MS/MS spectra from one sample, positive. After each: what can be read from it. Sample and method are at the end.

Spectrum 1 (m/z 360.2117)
95.058; 344 C5H7N2+ | 113.040; 179 C9H5+ | 116.073; 231 | 126.090; 184 C7H12NO+ | 129.103; 262 C6H13N2O+ | 130.051; 171 C5H8NO3+ | 132.104; 212 | 136.078; 197 | 140.072; 178 C7H10NO2+ | 140.108; 187 C8H14NO+ | 156.079; 218 C11H10N+ | 156.100; 184 C8H14NO2+ | 158.092; 181 C6H12N3O2+ | 170.122; 367 | 177.020; 288 | 177.055; 171 C10H9O3+ loss of C6H21N3O3 | 183.113; 536 C9H15N2O2+ loss of C7H15NO4 | 184.039; 173 C11H6NO2+ loss of C5H24N2O4 | 187.004; 265 | 197.127; 304 C10H17N2O2+ loss of C6H13NO4 | 199.073; 192 | 200.132; 199 | 201.124; 181 C9H17N2O3+ loss of C7H13NO3 | 215.138; 1000 C10H19N2O3+ loss of C6H11NO3 | 225.155; 250 | 243.131; 215 C11H19N2O4+ loss of C5H11NO2 | 273.152; 199 | 300.162; 181
Best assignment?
C16H30N3O6+; most likely C16H29N3O6 as [M+H]+. No structure assigned. This scan alone may not settle the call. (p = 0.85). It comes off at 134 s.

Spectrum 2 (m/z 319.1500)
116.069; 160 | 128.997; 182 | 130.086; 162 C6H12NO2+ loss of C8H7N5O | 146.061; 169 C9H8NO+ loss of C5H11N5O2 | 150.055; 170 C8H8NO2+ loss of C6H11N5O | 151.086; 180 C8H11N2O+ loss of C6H8N4O2 | 159.010; 228 | 159.112; 1000 C7H15N2O2+ loss of C7H4N4O | 160.097; 283 C7H14NO3+ loss of C7H5N5 | 162.051; 179 | 171.092; 159 C11H11N2+ loss of C3H8N4O3 | 172.054; 190 | 173.127; 216 | 175.087; 231 C10H11N2O+ loss of C4H8N4O2 | 177.019; 280 | 185.130; 166 | 200.034; 162 C11H6NO3+ loss of C3H13N5 | 211.086; 292 | 229.129; 193 | 231.074; 348 C12H11N2O3+ loss of C2H8N4 | 232.079; 310 | 233.138; 175 | 259.117; 255 C13H15N4O2+ loss of CH4N2O | 277.128; 683 C13H17N4O3+ loss of CH2N2 | 299.100; 218 | 302.124; 430 C14H16N5O3+ loss of NH3 | 304.167; 196 | 319.145; 202
Best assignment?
Ion formula probably C14H19N6O3+. This scan alone may not settle the call. (p = 0.70). It comes off at 135 s.

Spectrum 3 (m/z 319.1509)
111.055; 88 C5H7N2O+ | 113.069; 68 | 114.091; 90 C6H12NO+ | 126.067; 75 C5H8N3O+ loss of C9H11N3O2 | 132.044; 103 C8H6NO+ loss of C6H13N5O2 | 140.080; 141 | 151.060; 85 C6H7N4O+ loss of C8H12N2O2 | 159.112; 476 C7H15N2O2+ loss of C7H4N4O | 160.113; 73 | 173.127; 271 | 175.089; 73 | 187.087; 88 C11H11N2O+ loss of C3H8N4O2 | 202.099; 91 | 203.080; 83 C11H11N2O2+ loss of C3H8N4O | 231.076; 478 C12H11N2O3+ loss of C2H8N4 | 232.078; 84 | 233.140; 133 C12H17N4O+ loss of C2H2N2O2 | 239.149; 76 | 257.100; 87 C13H13N4O2+ loss of CH6N2O | 259.118; 443 C13H15N4O2+ loss of CH4N2O | 260.117; 74 | 277.129; 1000 C13H17N4O3+ loss of CH2N2 | 278.132; 168 | 284.112; 426 C14H14N5O2+ loss of H2O + NH3 | 285.117; 77 | 302.123; 561 C14H16N5O3+ loss of NH3 | 303.129; 98 | 319.149; 153 precursor
Best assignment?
Ion formula probably C14H19N6O3+. (p = 0.74). It comes off at 146 s.

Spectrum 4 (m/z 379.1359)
110.071; 170 C5H8N3+ | 118.091; 62 | 131.048; 67 C9H7O+ | 173.073; 80 C10H9N2O+ | 184.044; 70 | 193.089; 63 | 203.081; 73 C11H11N2O2+ loss of C4H8N4O4 | 204.087; 197 | 216.087; 1000 | 216.123; 66 | 217.089; 186 | 218.103; 125 | 229.117; 71 | 230.101; 209 | 240.087; 263 | 240.137; 63 | 241.090; 114 | 242.103; 159 | 246.098; 244 | 258.098; 179 | 279.135; 67 | 286.094; 579 C13H12N5O3+ loss of C2H7NO3 | 286.126; 69 | 287.094; 161 | 300.135; 72 | 311.090; 93 C14H11N6O3+ loss of CH8O3 | 361.122; 73 C15H17N6O5+ loss of H2O | 379.133; 145 precursor
Identity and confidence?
C15H19N6O6+; most likely C15H18N6O6 as [M+H]+. No structure assigned. This scan alone may not settle the call. (p = 0.83). It comes off at 147 s.
Possible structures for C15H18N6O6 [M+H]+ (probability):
  COC(=O)NC(C(=O)O)C(O)Cc1c(C)nc2n(C)c3nc[nH]c3c(=O)n12 (in silico) (0.18)
  other (0.82)

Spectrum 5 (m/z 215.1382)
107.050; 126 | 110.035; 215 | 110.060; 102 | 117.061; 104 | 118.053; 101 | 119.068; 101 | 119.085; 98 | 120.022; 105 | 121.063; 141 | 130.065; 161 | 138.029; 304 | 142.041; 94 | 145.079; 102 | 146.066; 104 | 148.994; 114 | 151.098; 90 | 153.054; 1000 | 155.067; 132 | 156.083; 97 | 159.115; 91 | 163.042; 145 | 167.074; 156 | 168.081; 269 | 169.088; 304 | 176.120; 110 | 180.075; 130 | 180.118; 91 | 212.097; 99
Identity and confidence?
Ion formula probably C10H19N2O3+. Possibly formed in the source. Some main peaks are unassigned, so the spectrum may be mixed. It comes off at 148 s.

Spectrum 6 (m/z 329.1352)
110.071; 218 | 116.072; 195 C5H10NO2+ | 120.081; 443 C8H10N+ | 136.076; 229 C8H10NO+ loss of C6H11NO6 | 147.055; 316 C8H7N2O+ loss of C6H14O6 | 161.069; 474 C9H9N2O+ loss of C5H12O6 | 163.087; 188 C9H11N2O+ loss of C5H10O6 | 165.064; 272 | 171.091; 185 C11H11N2+ loss of C3H10O7 | 173.129; 234 C8H17N2O2+ loss of C6H4O5 | 175.085; 234 C10H11N2O+ loss of C4H10O6 | 176.094; 319 | 179.120; 188 | 181.061; 237 C8H9N2O3+ loss of C6H12O4 | 184.042; 187 | 187.086; 245 C11H11N2O+ loss of C3H10O6 | 188.073; 190 | 195.075; 193 C9H11N2O3+ loss of C5H10O4 | 196.081; 262 C6H14NO6+ loss of C8H7NO | 205.097; 195 C11H13N2O2+ loss of C3H8O5 | 207.079; 325 | 215.083; 177 C12H11N2O2+ loss of C2H10O5 | 233.090; 538 C12H13N2O3+ loss of C2H8O4 | 235.108; 267 C12H15N2O3+ loss of C2H6O4 | 247.103; 173 | 279.096; 1000 C13H15N2O5+ loss of CH6O2 | 283.130; 200 C13H19N2O5+ loss of CH2O2 | 299.127; 280
What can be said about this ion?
Ion formula probably C14H21N2O7+. (p = 0.56). It comes off at 149 s.
Possible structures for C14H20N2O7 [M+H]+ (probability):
  CC(=O)C=Cc1c(CCC(O)C(O)C(O)CO)[nH]c(=O)[nH]c1=O (0.07)
  Cc1cc(C)c(NCC(=O)C(O)C(O)C(O)CO)c([N+](=O)[O-])c1 (in silico) (0.06)
  other (0.87)

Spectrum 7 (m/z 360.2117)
102.054; 233 C4H8NO2+ | 110.069; 271 | 110.094; 239 C7H12N+ | 116.069; 356 C5H10NO2+ | 119.068; 220 | 128.072; 237 C6H10NO2+ | 132.100; 276 C6H14NO2+ | 138.093; 531 C8H12NO+ | 141.066; 261 C6H9N2O2+ | 156.082; 716 C11H10N+ | 156.102; 356 C8H14NO2+ | 157.077; 321 C10H9N2+ | 183.110; 839 | 184.129; 261 | 196.148; 278 | 197.126; 619 C10H17N2O2+ loss of C6H13NO4 | 201.122; 1000 C9H17N2O3+ loss of C7H13NO3 | 202.124; 319 | 204.104; 381 | 215.140; 496 C10H19N2O3+ loss of C6H11NO3 | 222.121; 255 | 227.160; 224 | 229.114; 294 | 231.146; 235 | 244.113; 233 | 294.183; 222 C15H24N3O3+ loss of CH6O3 | 297.103; 259 | 358.168; 218
Identity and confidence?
C16H30N3O6+; most likely C16H29N3O6 as [M+H]+. No structure assigned. This scan alone may not settle the call. (p = 0.90). It comes off at 150 s.

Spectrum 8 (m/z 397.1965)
110.071; 73 | 120.079; 61 C8H10N+ | 129.102; 64 C6H13N2O+ | 134.059; 43 C8H8NO+ | 139.041; 44 | 145.028; 385 C9H5O2+ | 146.031; 82 | 149.061; 52 C9H9O2+ | 150.091; 45 C9H12NO+ | 164.074; 50 | 167.058; 51 | 168.105; 44 | 176.068; 43 | 177.054; 1000 C10H9O3+ | 178.056; 128 | 179.056; 58 C6H11O6+ | 183.069; 50 | 187.144; 43 C9H19N2O2+ | 204.119; 68 | 241.128; 49 C9H21O7+ loss of C10H8N2 | 248.130; 89 | 264.122; 43 C14H18NO4+ loss of C5H11NO3 | 281.084; 43 | 343.164; 120 C19H23N2O4+ loss of 3 H2O | 344.174; 44 | 354.203; 68 | 395.222; 46 | 397.200; 65 precursor
Annotation?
C19H29N2O7+; most likely C19H28N2O7 as [M+H]+. No structure assigned. (p = 0.74). It comes off at 150 s.

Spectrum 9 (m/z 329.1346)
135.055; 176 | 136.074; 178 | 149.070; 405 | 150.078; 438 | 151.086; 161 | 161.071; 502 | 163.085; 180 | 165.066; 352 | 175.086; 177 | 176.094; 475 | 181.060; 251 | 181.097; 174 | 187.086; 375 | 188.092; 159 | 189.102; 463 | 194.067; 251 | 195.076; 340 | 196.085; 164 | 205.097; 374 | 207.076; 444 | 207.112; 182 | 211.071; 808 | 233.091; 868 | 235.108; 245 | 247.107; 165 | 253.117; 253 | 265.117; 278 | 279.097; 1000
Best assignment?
Reads as calcium adduct ion (CaC10H27NO8+). (p = 0.52). It comes off at 155 s.

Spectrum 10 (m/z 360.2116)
102.054; 439 C4H8NO2+ | 126.093; 232 | 138.089; 202 C3H12N3O3+ | 156.080; 1000 C11H10N+ | 157.084; 247 | 158.092; 193 C6H12N3O2+ | 159.089; 192 | 163.086; 310 C9H11N2O+ loss of C7H19NO5 | 166.102; 265 | 169.059; 186 C7H9N2O3+ loss of C9H21NO3 | 172.112; 193 C12H14N+ loss of C4H16N2O6 | 173.062; 202 | 176.043; 207 C8H6N3O2+ loss of C8H24O4 | 179.118; 206 C10H15N2O+ loss of C6H15NO5 | 182.076; 195 C4H12N3O5+ loss of C12H18O | 183.092; 270 C12H11N2+ loss of C4H19NO6 | 184.131; 202 C10H18NO2+ loss of C6H12N2O4 | 188.072; 233 C11H10NO2+ loss of C5H20N2O4 | 197.127; 512 C10H17N2O2+ loss of C6H13NO4 | 198.113; 308 C10H16NO3+ loss of C6H14N2O3 | 198.137; 291 | 201.135; 188 | 215.139; 918 C10H19N2O3+ loss of C6H11NO3 | 216.117; 284 | 229.096; 279 C13H13N2O2+ loss of C3H17NO4 | 231.095; 256 C9H15N2O5+ loss of C7H15NO | 255.112; 226 | 295.104; 209
Identity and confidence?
C16H30N3O6+; most likely C16H29N3O6 as [M+H]+. No structure assigned. This scan alone may not settle the call. (p = 0.89). It comes off at 157 s.

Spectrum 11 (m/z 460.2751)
98.098; 290 C6H12N+ | 120.080; 333 C8H10N+ | 129.102; 388 C6H13N2O+ | 130.048; 317 | 140.082; 267 C6H10N3O+ | 145.064; 411 C10H9O+ | 148.082; 267 | 157.132; 308 | 159.112; 1000 C7H15N2O2+ | 161.094; 308 | 173.092; 504 C7H13N2O3+ | 185.129; 308 C9H17N2O2+ | 187.106; 875 | 194.115; 315 | 197.090; 256 | 207.067; 297 | 215.140; 306 C10H19N2O3+ | 220.147; 279 | 223.042; 281 | 246.185; 258 C16H24NO+ | 259.157; 338 | 265.109; 269 | 271.086; 253 | 279.106; 256 | 297.144; 301 | 300.197; 285 | 337.172; 256 | 458.250; 279
What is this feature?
Ion formula probably C20H38N5O7+. This scan alone may not settle the call. (p = 0.60). It comes off at 161 s.

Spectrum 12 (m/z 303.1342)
103.055; 178 C8H7+ | 134.060; 120 C8H8NO+ loss of C8H11NO3 | 136.074; 101 | 144.079; 206 C10H10N+ loss of C6H9NO4 | 145.078; 133 | 151.035; 116 | 156.068; 100 | 157.130; 120 | 159.090; 97 C10H11N2+ loss of C6H8O4 | 161.109; 109 C10H13N2+ loss of C6H6O4 | 167.078; 99 | 167.117; 99 C9H15N2O+ loss of C7H4O3 | 170.059; 181 C11H8NO+ loss of C5H11NO3 | 182.119; 111 C10H16NO2+ loss of C6H3NO2 | 187.132; 130 | 188.071; 102 C11H10NO2+ loss of C5H9NO2 | 195.091; 1000 C13H11N2+ loss of C3H8O4 | 196.097; 237 C10H14NO3+ loss of C6H5NO | 197.104; 119 | 198.084; 98 | 207.091; 194 C14H11N2+ loss of C2H8O4 | 224.093; 109 C11H14NO4+ loss of C5H5N | 225.097; 136 | 229.090; 170 | 241.095; 255 C14H13N2O2+ loss of C2H6O2 | 245.112; 96 | 285.121; 567 C16H17N2O3+ loss of H2O | 286.125; 185
Best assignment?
Ion formula probably C16H19N2O4+. (p = 0.63). It comes off at 164 s.

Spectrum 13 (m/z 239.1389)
106.068; 88 | 109.076; 67 C6H9N2+ loss of C6H10O3 | 119.061; 117 C7H7N2+ loss of C5H12O3 | 120.078; 113 | 121.065; 85 C8H9O+ loss of C4H10N2O2 | 130.065; 100 C9H8N+ loss of C3H11NO3 | 131.085; 75 C10H11+ loss of C2H8N2O3 | 132.080; 87 C9H10N+ loss of C3H9NO3 | 133.075; 246 C8H9N2+ loss of C4H10O3 | 134.097; 1000 C9H12N+ loss of C3H7NO3 | 135.046; 80 | 135.098; 311 | 148.111; 312 C10H14N+ loss of C2H5NO3 | 162.088; 74 | 164.106; 72 C10H14NO+ loss of C2H5NO2 | 165.053; 84 C9H9O3+ loss of C3H10N2 | 173.105; 113 | 175.122; 546 C11H15N2+ loss of CH2O2 + H2O | 176.107; 95 C11H14NO+ loss of CH5NO2 | 176.121; 140 | 177.107; 62 | 179.039; 64 | 187.086; 80 C11H11N2O+ loss of CH8O2 | 192.096; 71 | 197.127; 122 C10H17N2O2+ loss of C2H2O | 211.146; 103 | 221.127; 383 C12H17N2O2+ loss of H2O | 237.126; 83
Best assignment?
C12H19N2O3+; most likely C12H18N2O3 as [M+H]+. No structure assigned. (p = 0.76). It comes off at 167 s.

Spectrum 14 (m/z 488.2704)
129.067; 387 C5H9N2O2+ | 129.102; 440 C6H13N2O+ | 132.100; 557 | 143.071; 251 C7H11O3+ | 143.117; 1000 C7H15N2O+ | 151.039; 293 C8H7O3+ | 156.084; 214 | 157.130; 232 | 165.056; 231 | 167.081; 223 C8H11N2O2+ | 169.059; 333 | 171.112; 729 C8H15N2O2+ | 175.118; 274 C6H15N4O2+ | 187.071; 339 C7H11N2O4+ | 189.123; 235 C8H17N2O3+ | 197.126; 254 | 201.121; 219 | 215.140; 220 C10H19N2O3+ | 229.118; 479 C10H17N2O4+ | 230.139; 249 | 231.098; 240 C9H15N2O5+ | 242.148; 266 | 243.132; 307 C11H19N2O4+ | 254.150; 255 C12H20N3O3+ | 286.141; 222 C12H20N3O5+ | 312.156; 220 | 318.165; 264 C13H24N3O6+ loss of C8H14N2O2 | 474.256; 222 C20H36N5O8+ loss of CH2
What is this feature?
C21H38N5O8+; most likely C21H37N5O8 as [M+H]+. No structure assigned. This scan alone may not settle the call. (p = 0.91). It comes off at 177 s.

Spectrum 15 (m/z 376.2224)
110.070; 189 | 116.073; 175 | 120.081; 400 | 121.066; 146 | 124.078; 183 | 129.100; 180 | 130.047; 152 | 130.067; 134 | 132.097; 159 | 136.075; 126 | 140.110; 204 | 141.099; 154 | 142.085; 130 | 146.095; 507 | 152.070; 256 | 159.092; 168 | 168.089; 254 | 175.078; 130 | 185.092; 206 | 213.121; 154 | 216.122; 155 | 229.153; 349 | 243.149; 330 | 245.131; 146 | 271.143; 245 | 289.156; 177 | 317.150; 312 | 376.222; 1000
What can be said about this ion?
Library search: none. Ranked ion formulas (unconfirmed): C20H30N3O4+, score 0.09. Neutral losses: C3H9N to 317.150. It comes off at 179 s.

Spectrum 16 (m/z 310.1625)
115.053; 14 | 119.049; 78 C8H7O+ loss of C8H17NO4 | 147.044; 139 C9H7O2+ loss of C7H17NO3 | 148.047; 14 | 151.039; 13 | 157.039; 11 | 163.039; 14 | 164.046; 37 | 175.039; 381 | 176.042; 44 | 179.070; 18 | 185.082; 10 | 186.091; 200 | 187.094; 20 | 192.041; 15 | 198.090; 21 | 200.106; 135 C13H14NO+ loss of C3H10O4 | 201.109; 21 | 207.065; 301 C11H11O4+ loss of C5H13NO | 208.068; 35 | 228.099; 27 | 235.057; 12 | 236.066; 40 | 251.091; 1000 C13H15O5+ loss of C3H9N | 252.094; 161 | 253.096; 25
Annotation?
The ion is C16H24NO5+. This scan alone may not settle the call. (p = 0.96). It comes off at 181 s.

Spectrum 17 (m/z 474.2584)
110.071; 19 | 112.111; 17 | 123.044; 127 C7H7O2+ (piece *Cc1ccc(O)c(O)c1) | 136.075; 38 | 137.057; 19 | 156.076; 20 | 164.072; 26 | 165.054; 176 C9H9O3+ (piece *C(=O)CCc1ccc(O)c(O)c1) | 166.058; 18 | 187.143; 17 | 201.122; 35 | 203.101; 19 | 221.126; 21 | 222.112; 1000 C12H16NO3+ (piece *CCCNC(=O)CCc1ccc(O)c(O)c1) | 223.115; 166 | 224.116; 26 | 229.159; 26 | 236.127; 123 C13H18NO3+ (piece *CCCCNC(=O)CCc1ccc(O)c(O)c1) | 239.137; 25 | 265.154; 26 | 292.200; 18 | 293.187; 55 | 297.152; 22 | 310.209; 42 | 311.213; 17 | 456.247; 24 | 457.234; 38 | 474.258; 625 precursor
Best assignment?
Likely Di-dihydrocaffeoyl spermidine, O=C(CCc1ccc(O)c(O)c1)NCCCCNCCCNC(=O)CCc1ccc(O)c(O)c1 (C25H35N3O6, [M+H]+). Likely class: Phenols. (p = 0.78). It comes off at 184 s.
Possible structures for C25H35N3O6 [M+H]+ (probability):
  Di-dihydrocaffeoyl spermidine, O=C(CCc1ccc(O)c(O)c1)NCCCCNCCCNC(=O)CCc1ccc(O)c(O)c1 (0.78)
  NCCCCN(CCCNC(=O)CCc1ccc(O)c(O)c1)C(=O)CCc1ccc(O)c(O)c1 (0.06)
  NCCCNCCCCN(C(=O)CCc1ccc(O)c(O)c1)C(=O)CCc1ccc(O)c(O)c1 (0.03)
  NCCCN(CCCCNC(=O)CCc1ccc(O)c(O)c1)C(=O)CCc1ccc(O)c(O)c1 (0.03)
  other (0.10)

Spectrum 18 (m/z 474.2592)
100.076; 12 | 116.070; 13 | 120.079; 18 | 123.043; 135 C7H7O2+ (piece *Cc1ccc(O)c(O)c1) | 129.103; 12 | 133.064; 11 | 136.076; 12 | 165.054; 129 C9H9O3+ (piece *C(=O)CCc1ccc(O)c(O)c1) | 166.058; 32 | 201.124; 11 | 203.104; 11 | 215.139; 18 | 221.128; 12 | 222.112; 1000 C12H16NO3+ (piece *CCCNC(=O)CCc1ccc(O)c(O)c1) | 223.115; 116 | 224.121; 27 | 225.119; 11 | 236.127; 83 C13H18NO3+ (piece *CCCCNC(=O)CCc1ccc(O)c(O)c1) | 237.128; 17 | 253.150; 18 | 263.140; 11 | 265.122; 14 | 293.183; 49 | 310.212; 22 | 456.247; 31 | 457.231; 25 | 458.239; 15 | 474.259; 425 precursor
Best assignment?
Likely Di-dihydrocaffeoyl spermidine, O=C(CCc1ccc(O)c(O)c1)NCCCCNCCCNC(=O)CCc1ccc(O)c(O)c1 (C25H35N3O6, [M+H]+). Likely class: Phenols. (p = 0.80). It comes off at 184 s.
Possible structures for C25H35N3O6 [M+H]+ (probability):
  Di-dihydrocaffeoyl spermidine, O=C(CCc1ccc(O)c(O)c1)NCCCCNCCCNC(=O)CCc1ccc(O)c(O)c1 (0.80)
  NCCCCN(CCCNC(=O)CCc1ccc(O)c(O)c1)C(=O)CCc1ccc(O)c(O)c1 (0.06)
  NCCCNCCCCN(C(=O)CCc1ccc(O)c(O)c1)C(=O)CCc1ccc(O)c(O)c1 (0.03)
  NCCCN(CCCCNC(=O)CCc1ccc(O)c(O)c1)C(=O)CCc1ccc(O)c(O)c1 (0.03)
  other (0.08)

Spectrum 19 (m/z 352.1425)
110.070; 122 | 120.011; 1000 C3H6NO2S+ | 120.081; 191 C8H10N+ | 121.015; 153 | 121.100; 121 C9H13+ | 131.084; 165 C10H11+ | 136.076; 822 C8H10NO+ | 140.016; 243 C6H6NOS+ | 149.095; 590 C10H13O+ | 150.055; 196 C8H8NO2+ | 159.081; 127 C11H11O+ loss of C3H15NO6S | 173.094; 127 C12H13O+ loss of C2H13NO6S | 173.111; 125 | 177.089; 152 C11H13O2+ loss of C3H13NO5S | 189.071; 128 C12H13S+ loss of C2H13NO7 | 193.097; 196 | 224.111; 198 | 225.090; 172 | 242.121; 189 | 243.105; 125 C12H19O3S+ loss of C2H7NO4 | 252.105; 486 | 253.089; 160 C13H17O3S+ loss of CH9NO4 | 253.111; 131 | 270.115; 141 C13H20NO3S+ loss of CH6O4 | 271.102; 127 C13H19O4S+ loss of CH7NO3 | 280.096; 138 | 288.123; 202 C13H22NO4S+ loss of CH2O2 + H2O | 298.111; 241 C14H20NO4S+ loss of 3 H2O
Identity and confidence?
C14H26NO7S+; most likely C14H25NO7S as [M+H]+. No structure assigned. (p = 0.75). It comes off at 186 s.

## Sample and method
Organisms in the study include: Homo sapiens, Rattus norvegicus
Instrument: maXis
Preparation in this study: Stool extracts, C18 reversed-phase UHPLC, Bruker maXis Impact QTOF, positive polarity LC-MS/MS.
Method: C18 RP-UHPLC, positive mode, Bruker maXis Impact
Material: stool
Data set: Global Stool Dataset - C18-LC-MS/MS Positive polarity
